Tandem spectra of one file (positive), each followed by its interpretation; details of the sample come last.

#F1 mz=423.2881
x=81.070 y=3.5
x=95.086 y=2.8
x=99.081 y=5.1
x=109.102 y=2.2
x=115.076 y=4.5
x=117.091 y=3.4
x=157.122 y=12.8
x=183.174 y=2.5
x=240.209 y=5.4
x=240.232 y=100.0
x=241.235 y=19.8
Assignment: [M+H]+ of C20H42N2O5S; probably CCCCCCCCCCCC(=O)NCCC[N+](C)(C)CC(O)CS(=O)(=O)[O-] or a near isomer. Class: Fatty Acyls. This scan alone may not settle the call. Confidence 0.71. RT 271 s.
Peak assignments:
m/z 240.232 C15H30NO+
m/z 157.122 C9H17O2+
m/z 115.076 C6H11O2+
m/z 99.081 C6H11O+
Possible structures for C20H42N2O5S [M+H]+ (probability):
0.71 CCCCCCCCCCCC(=O)NCCC[N+](C)(C)CC(O)CS(=O)(=O)[O-]
0.29 none of these

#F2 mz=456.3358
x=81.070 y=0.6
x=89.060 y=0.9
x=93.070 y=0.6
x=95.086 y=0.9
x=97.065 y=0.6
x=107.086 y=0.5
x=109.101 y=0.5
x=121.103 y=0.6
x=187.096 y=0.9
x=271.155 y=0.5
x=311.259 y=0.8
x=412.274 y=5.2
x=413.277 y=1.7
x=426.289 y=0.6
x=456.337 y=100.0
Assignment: [M]+ of C31H42N3, probably ethyl violet, CCN(CC)c1ccc(C(=C2C=CC(=[N+](CC)CC)C=C2)c2ccc(N(CC)CC)cc2)cc1. Confidence 0.72. RT 346 s.
Peak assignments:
m/z 456.337 precursor
m/z 426.289 C29H36N3+ (loss of C2H6)
m/z 412.274 C28H34N3+ (loss of C3H8)
m/z 109.101 C8H13+
m/z 107.086 C8H11+
m/z 95.086 C7H11+
m/z 93.070 C7H9+
m/z 81.070 C6H9+
Possible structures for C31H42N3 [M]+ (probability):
0.72 ethyl violet, CCN(CC)c1ccc(C(=C2C=CC(=[N+](CC)CC)C=C2)c2ccc(N(CC)CC)cc2)cc1
0.28 none of these

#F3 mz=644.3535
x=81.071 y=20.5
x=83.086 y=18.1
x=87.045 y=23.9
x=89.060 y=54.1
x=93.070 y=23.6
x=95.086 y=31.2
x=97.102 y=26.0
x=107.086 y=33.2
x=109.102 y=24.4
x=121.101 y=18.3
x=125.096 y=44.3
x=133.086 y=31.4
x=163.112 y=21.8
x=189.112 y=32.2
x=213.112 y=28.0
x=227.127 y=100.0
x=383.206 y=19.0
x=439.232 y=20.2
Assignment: Low-mass fragments fit 121.101 C9H13+, 109.102 C8H13+, 107.086 C8H11+, 97.102 C7H13+, 95.086 C7H11+, 93.070 C7H9+, 89.060 C4H9O2+, 87.045 C4H7O2+, 83.086 C6H11+, 81.071 C6H9+. Possible markers: 89.060 (polyethylene glycol unit). No formula scored well. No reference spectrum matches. RT 300 s.

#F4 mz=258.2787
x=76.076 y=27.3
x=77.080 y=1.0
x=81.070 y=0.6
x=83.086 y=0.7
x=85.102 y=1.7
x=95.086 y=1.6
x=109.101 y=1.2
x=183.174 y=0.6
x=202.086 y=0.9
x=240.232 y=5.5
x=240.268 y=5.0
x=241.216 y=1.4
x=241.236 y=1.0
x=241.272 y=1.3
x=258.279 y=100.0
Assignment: Likely formula C16H35NO ([M+H]+, ion C16H36NO+). Confidence 0.78. RT 312 s.
Peak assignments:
m/z 258.279 precursor
m/z 240.268 C16H34N+ (loss of H2O)
m/z 109.101 C8H13+
m/z 95.086 C7H11+
m/z 85.102 C6H13+
m/z 76.076 C3H10NO+
Possible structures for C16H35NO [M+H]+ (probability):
0.12 CCCCCCCCCCCC(C)NCCCO (in silico)
0.06 CCCCCCCCCCCC(C)NCC(C)O (in silico)
0.82 none of these

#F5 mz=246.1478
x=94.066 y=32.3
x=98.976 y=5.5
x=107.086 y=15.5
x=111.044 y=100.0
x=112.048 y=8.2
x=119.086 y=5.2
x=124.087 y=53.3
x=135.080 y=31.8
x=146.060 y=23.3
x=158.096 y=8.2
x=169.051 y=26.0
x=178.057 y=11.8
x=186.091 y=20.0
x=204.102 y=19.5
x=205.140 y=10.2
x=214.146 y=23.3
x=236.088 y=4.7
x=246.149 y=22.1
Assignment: Neutral losses: C3H6 to 204.102. Low-mass fragments fit 158.096 C11H12N+, 124.087 C6H10N3+, 119.086 C9H11+, 111.044 C6H7O2+, 107.086 C8H11+, 94.066 C6H8N+. No formula scored well. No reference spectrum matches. RT 292 s.

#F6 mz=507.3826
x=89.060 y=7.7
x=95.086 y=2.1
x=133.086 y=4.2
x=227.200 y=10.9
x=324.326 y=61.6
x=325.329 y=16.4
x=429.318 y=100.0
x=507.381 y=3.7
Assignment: Best ion formula, uncertain: C26H55N2O5S+. RT 324 s.

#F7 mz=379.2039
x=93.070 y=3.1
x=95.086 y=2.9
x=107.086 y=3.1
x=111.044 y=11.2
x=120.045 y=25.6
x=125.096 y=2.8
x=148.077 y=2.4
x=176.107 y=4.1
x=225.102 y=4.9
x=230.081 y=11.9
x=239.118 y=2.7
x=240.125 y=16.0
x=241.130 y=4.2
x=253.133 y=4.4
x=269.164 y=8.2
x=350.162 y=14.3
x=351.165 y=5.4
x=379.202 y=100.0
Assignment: Low-mass fragments fit 125.096 C8H13O+, 111.044 C6H7O2+, 107.086 C8H11+, 95.086 C7H11+, 93.070 C7H9+. No formula scored well. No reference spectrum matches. RT 280 s.

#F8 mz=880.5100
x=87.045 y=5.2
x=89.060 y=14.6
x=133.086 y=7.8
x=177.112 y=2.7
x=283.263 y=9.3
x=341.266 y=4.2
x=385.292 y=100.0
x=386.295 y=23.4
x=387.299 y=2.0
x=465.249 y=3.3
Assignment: Low-mass fragments fit 89.060 C4H9O2+, 87.045 C4H7O2+. No formula scored well. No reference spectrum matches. RT 321 s.

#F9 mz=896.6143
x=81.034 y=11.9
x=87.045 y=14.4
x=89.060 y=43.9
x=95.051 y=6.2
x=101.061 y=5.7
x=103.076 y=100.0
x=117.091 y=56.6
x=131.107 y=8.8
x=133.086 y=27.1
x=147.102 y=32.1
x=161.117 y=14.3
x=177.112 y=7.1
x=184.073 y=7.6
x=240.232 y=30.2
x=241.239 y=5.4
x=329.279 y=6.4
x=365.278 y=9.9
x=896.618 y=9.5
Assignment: Low-mass fragments fit 117.091 C6H13O2+, 103.076 C5H11O2+, 89.060 C4H9O2+, 87.045 C4H7O2+, 81.034 C5H5O+. Possible markers: 89.060 (polyethylene glycol unit). No formula scored well. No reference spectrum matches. RT 261 s.

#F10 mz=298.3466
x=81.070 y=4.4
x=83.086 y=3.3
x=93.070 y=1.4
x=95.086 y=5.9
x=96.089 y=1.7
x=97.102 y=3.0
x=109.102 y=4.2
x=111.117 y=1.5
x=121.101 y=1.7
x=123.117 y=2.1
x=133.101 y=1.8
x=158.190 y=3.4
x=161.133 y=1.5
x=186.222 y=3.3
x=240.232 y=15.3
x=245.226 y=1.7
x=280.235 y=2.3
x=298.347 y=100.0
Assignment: Best ion formula, uncertain: C20H44N+. RT 324 s.

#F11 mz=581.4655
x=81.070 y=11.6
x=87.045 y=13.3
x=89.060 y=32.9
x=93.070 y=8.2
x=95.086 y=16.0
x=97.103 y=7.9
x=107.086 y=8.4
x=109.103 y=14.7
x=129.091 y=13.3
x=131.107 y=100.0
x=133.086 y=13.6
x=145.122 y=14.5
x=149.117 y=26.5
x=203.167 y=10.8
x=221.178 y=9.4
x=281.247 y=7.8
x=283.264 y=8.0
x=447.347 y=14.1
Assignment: Low-mass fragments fit 149.117 C7H17O3+, 107.086 C8H11+, 95.086 C7H11+, 93.070 C7H9+, 89.060 C4H9O2+, 81.070 C6H9+. Possible markers: 89.060 (polyethylene glycol unit). No formula scored well. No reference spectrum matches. RT 340 s.

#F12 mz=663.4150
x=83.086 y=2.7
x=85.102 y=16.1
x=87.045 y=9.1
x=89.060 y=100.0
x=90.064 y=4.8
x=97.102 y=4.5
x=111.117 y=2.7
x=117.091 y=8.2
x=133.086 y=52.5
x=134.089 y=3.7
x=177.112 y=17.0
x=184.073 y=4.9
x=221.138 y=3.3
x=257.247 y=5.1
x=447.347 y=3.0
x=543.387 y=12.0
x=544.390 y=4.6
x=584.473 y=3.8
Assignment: Low-mass fragments fit 117.091 C6H13O2+, 89.060 C4H9O2+, 87.045 C4H7O2+, 85.102 C6H13+. Possible markers: 89.060 (polyethylene glycol unit). No formula scored well. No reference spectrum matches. RT 327 s.

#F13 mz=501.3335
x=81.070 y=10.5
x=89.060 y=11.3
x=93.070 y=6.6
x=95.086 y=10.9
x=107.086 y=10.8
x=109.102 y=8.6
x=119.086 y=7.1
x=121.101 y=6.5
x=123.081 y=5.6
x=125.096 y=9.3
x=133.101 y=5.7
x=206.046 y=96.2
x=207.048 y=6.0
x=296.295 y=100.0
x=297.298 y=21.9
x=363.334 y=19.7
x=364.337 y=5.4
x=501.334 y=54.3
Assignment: Low-mass fragments fit 133.101 C10H13+, 121.101 C9H13+, 119.086 C9H11+, 109.102 C8H13+, 107.086 C8H11+, 95.086 C7H11+, 93.070 C7H9+, 89.060 C4H9O2+, 81.070 C6H9+. No formula scored well. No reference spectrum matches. RT 310 s.

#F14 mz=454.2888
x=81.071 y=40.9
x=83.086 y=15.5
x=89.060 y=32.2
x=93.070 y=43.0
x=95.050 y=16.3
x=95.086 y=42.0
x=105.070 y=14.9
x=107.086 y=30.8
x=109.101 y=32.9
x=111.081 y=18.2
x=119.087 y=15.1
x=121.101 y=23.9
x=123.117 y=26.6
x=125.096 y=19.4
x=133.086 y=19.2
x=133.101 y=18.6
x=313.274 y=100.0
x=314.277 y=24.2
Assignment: Low-mass fragments fit 133.101 C10H13+, 123.117 C9H15+, 121.101 C9H13+, 111.081 C7H11O+, 109.101 C8H13+, 107.086 C8H11+, 105.070 C8H9+, 95.086 C7H11+, 95.050 C6H7O+, 93.070 C7H9+, 89.060 C4H9O2+, 83.086 C6H11+, 81.071 C6H9+. Possible markers: 89.060 (polyethylene glycol unit). No formula scored well. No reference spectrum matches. RT 311 s.

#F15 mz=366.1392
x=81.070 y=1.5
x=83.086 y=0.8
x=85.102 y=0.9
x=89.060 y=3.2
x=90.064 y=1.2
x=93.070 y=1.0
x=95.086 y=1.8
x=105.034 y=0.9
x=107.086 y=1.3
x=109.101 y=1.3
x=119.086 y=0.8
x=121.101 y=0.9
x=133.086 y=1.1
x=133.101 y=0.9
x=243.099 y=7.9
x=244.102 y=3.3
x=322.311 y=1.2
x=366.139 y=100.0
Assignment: Low-mass fragments fit 133.101 C10H13+, 121.101 C9H13+, 119.086 C9H11+, 109.101 C8H13+, 107.086 C8H11+, 95.086 C7H11+, 93.070 C7H9+, 89.060 C4H9O2+, 85.102 C6H13+, 83.086 C6H11+, 81.070 C6H9+. Possible markers: 89.060 (polyethylene glycol unit). No formula scored well. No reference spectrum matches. RT 322 s.

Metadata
Organism: Homo sapiens
Acquired on: Q Exactive
Preparation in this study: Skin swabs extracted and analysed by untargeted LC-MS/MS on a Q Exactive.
Run details: material: skin swab
Dataset: MS Person Group 2
Repository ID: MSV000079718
